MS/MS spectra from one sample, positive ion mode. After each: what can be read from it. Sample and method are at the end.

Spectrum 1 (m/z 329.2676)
95.084 / 239 C7H11+
113.099 / 124
121.100 / 172 C9H13+
123.115 / 134 C9H15+
137.130 / 168
219.216 / 380
220.216 / 221
237.223 / 999 C16H29O+ (C3H8O3 lost)
255.231 / 507 C16H31O2+ (C3H6O2 lost)
311.257 / 767 C19H35O3+ (H2O lost)
312.266 / 129
327.198 / 144
327.691 / 122
329.265 / 254
Interpretation: A weak lead: MG 16:1, C19H36O4, [M+H]+. tR 6.7 min.

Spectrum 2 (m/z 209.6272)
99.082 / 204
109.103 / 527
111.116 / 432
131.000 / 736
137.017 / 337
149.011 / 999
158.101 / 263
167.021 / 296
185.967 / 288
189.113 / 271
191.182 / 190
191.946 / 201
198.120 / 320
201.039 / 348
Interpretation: Unassigned. tR 6.5 min.

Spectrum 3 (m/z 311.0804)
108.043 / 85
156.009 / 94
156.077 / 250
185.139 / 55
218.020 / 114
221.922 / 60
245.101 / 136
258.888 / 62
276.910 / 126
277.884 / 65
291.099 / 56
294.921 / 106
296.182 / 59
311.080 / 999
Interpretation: [M+H]+ of C12H14N4O4S; best candidate, uncertain: Sulfadimethoxine, COc1cc(NS(=O)(=O)c2ccc(N)cc2)nc(OC)n1. tR 3.5 min.

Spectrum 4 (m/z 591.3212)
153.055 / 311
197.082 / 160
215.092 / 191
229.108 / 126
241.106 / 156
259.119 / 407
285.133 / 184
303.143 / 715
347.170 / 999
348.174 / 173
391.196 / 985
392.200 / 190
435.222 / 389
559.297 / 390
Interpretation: Precursor loses CH4O to 559.297. Tentative formulas, best first: C32H47O10+ (96% of fragment height). tR 2.6 min.

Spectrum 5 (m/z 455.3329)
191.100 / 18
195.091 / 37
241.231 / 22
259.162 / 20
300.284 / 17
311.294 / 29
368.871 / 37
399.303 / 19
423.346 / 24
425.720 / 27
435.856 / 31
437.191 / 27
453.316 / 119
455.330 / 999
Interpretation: Best ion formula, uncertain: C24H48NaO6+. This ion alone may not settle the call. tR 7.7 min.

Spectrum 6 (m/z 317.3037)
75.044 / 677 C3H7O2+
85.104 / 270
93.055 / 999 C3H9O3+
94.064 / 113
99.117 / 128 C7H15+
100.121 / 106
110.112 / 89
148.935 / 128
155.169 / 65
183.218 / 96
299.289 / 92
315.380 / 123
317.303 / 126 precursor
Interpretation: Best ion formula, uncertain: C19H41O3+. A better scan would help confirm this. tR 7.6 min.

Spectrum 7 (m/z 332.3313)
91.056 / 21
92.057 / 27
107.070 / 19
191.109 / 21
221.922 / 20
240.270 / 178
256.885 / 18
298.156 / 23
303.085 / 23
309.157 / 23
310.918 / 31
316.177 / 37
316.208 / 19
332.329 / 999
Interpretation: Tentatively Benzyl-dimethyl-tetradecylammonium, CCCCCCCCCCCCCC[N+](C)(C)Cc1ccccc1 or a related isomer (C23H42N, [M]+). tR 6.3 min.

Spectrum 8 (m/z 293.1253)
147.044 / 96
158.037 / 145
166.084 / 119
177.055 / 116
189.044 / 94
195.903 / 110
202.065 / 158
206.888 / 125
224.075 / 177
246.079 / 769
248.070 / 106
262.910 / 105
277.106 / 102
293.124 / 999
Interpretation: Tentative formulas, best first: C13H17N4O4+ (63% of fragment height). tR 2.6 min.

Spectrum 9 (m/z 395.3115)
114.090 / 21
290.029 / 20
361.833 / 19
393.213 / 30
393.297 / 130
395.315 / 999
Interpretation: Best ion formula, uncertain: C24H43O4+. A better scan would help confirm this. tR 8.1 min.

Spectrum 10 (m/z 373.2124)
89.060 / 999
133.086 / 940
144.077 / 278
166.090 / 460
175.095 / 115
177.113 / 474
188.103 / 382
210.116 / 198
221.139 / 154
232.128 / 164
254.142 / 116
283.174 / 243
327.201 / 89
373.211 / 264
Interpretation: Likely magnesium adduct ion: MgC11H33N4O8+. tR 3.1 min.

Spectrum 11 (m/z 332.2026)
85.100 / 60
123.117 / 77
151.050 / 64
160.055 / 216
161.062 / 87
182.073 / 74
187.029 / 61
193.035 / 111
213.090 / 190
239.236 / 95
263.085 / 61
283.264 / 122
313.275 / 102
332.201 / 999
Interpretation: Small ions: 85.100 C6H13+. tR 7.0 min.

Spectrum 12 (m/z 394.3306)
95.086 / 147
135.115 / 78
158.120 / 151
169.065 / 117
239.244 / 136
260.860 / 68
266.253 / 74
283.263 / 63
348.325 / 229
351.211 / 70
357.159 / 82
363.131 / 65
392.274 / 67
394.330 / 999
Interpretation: Best ion formula, uncertain: C24H44NO3+. A better scan would help confirm this. tR 6.8 min.

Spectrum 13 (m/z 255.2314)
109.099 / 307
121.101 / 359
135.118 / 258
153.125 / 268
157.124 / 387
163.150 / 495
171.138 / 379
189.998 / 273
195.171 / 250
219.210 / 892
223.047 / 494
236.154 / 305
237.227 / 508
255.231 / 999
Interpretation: Composition C16H31O2+; not identified further. Some main peaks are unassigned, so the spectrum may be mixed. tR 7.1 min.

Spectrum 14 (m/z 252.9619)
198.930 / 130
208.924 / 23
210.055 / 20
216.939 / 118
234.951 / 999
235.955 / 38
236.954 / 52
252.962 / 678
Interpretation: Reads as inorganic or metal-containing ion. tR 3.1 min.

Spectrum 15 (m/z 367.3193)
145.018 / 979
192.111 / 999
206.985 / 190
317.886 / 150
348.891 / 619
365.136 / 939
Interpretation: Best ion formula, uncertain: C21H44NaO3+. This ion alone may not settle the call. tR 8.2 min.

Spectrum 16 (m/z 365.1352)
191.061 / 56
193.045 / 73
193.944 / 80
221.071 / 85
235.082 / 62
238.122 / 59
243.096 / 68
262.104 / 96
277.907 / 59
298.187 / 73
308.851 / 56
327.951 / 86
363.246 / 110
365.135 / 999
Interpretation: Composition C20H22NaO5+; not identified further. This ion alone may not settle the call. tR 6.1 min.

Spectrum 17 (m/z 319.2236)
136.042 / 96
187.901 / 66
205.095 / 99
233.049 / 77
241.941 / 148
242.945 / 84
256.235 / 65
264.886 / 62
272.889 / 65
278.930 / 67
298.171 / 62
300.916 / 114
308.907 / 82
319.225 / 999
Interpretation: Best ion formula, uncertain: C18H32NaO3+. This ion alone may not settle the call. tR 6.4 min.

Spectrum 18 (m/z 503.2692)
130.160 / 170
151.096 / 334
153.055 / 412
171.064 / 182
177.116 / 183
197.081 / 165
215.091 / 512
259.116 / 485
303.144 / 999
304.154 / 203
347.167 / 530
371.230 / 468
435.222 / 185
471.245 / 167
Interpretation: Precursor loses CH4O to 471.245, C5H8O4 to 371.230. Small ions: 130.160 C8H20N+. tR 2.4 min.

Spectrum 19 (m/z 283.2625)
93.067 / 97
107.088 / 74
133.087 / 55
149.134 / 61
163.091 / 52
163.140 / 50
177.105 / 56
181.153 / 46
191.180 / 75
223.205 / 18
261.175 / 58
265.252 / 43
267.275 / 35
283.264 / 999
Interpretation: Composition C18H35O2+; not identified further. A better scan would help confirm this. tR 7.7 min.

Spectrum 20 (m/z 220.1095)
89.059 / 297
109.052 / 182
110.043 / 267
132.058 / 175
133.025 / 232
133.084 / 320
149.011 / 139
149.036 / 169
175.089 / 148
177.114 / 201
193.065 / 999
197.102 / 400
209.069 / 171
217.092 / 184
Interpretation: Precursor loses CH3NO to 175.089. Small ions: 89.059 C4H9O2+. tR 2.6 min.

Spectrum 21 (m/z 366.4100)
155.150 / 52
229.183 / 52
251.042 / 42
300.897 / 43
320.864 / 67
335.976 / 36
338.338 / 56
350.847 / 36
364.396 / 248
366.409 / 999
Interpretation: Best ion formula, uncertain: C25H52N+. tR 8.1 min.

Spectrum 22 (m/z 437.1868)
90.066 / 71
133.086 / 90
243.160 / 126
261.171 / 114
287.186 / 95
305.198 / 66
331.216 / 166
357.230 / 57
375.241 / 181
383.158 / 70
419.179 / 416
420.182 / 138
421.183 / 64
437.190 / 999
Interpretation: Precursor loses H2O to 419.179, 3 H2O to 383.158, SO3 to 357.230. tR 6.2 min.

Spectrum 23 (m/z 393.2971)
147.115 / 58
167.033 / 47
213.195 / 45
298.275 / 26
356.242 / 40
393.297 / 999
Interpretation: Best ion formula, uncertain: C22H42NaO4+. A better scan would help confirm this. tR 8.2 min.

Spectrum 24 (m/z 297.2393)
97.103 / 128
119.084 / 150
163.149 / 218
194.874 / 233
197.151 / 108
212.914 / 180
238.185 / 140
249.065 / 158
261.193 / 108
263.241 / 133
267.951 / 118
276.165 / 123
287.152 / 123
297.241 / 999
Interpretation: Composition C16H34NaO3+; not identified further. This ion alone may not settle the call. tR 6.7 min.

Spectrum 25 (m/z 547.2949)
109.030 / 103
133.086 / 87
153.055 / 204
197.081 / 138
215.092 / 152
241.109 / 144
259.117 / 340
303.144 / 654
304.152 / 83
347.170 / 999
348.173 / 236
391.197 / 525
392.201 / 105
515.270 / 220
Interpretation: Precursor loses CH4O to 515.270. Tentative formulas, best first: C30H43O9+ (94% of fragment height). tR 2.5 min.

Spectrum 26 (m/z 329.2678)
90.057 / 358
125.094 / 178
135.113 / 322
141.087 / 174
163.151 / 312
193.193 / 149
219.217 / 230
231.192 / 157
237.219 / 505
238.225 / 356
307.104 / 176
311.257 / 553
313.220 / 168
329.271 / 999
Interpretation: A weak lead: MG 16:1, C19H36O4, [M+H]+. tR 6.8 min.

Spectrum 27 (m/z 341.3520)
109.103 / 30
112.110 / 22
119.087 / 26
199.111 / 20
212.917 / 21
266.188 / 29
273.890 / 26
296.294 / 863 C19H38NO+ (C2H7N lost)
297.299 / 176
302.151 / 21
302.906 / 24
318.152 / 23
322.892 / 21
341.353 / 999 precursor
Interpretation: C21H45N2O+; most likely C21H44N2O as [M+H]+. No structure assigned. Likely class: Fatty Acyls. A better scan would help confirm this. tR 6.0 min.
Structure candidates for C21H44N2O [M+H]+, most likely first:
- N-[3-(dimethylamino)propyl]hexadecanamide, CCCCCCCCCCCCCCCC(=O)NCCCN(C)C 0.36
- N-[2-(dimethylamino)ethyl]heptadecanamide, CCCCCCCCCCCCCCCCC(=O)NCCN(C)C 0.04
- not listed 0.60

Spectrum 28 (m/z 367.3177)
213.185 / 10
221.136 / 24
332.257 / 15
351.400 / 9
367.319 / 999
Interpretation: Composition C21H44NaO3+; not identified further. This ion alone may not settle the call. tR 8.2 min.

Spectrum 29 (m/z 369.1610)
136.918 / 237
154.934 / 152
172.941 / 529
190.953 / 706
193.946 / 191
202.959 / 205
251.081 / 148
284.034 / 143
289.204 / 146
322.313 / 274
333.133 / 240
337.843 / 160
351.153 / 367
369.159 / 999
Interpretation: Precursor loses H2O to 351.153, SO3 to 289.204. tR 6.2 min.

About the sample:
Organism: Homo sapiens
Mass spectrometer: maXis
Extract: ethanol-water 1:1
Method: C18 reverse phase, ESI positive, maXis
Clinical group: healthy
Material: facial skin swab
Study: Shiseido skin samples
Tags: skin, beauty products
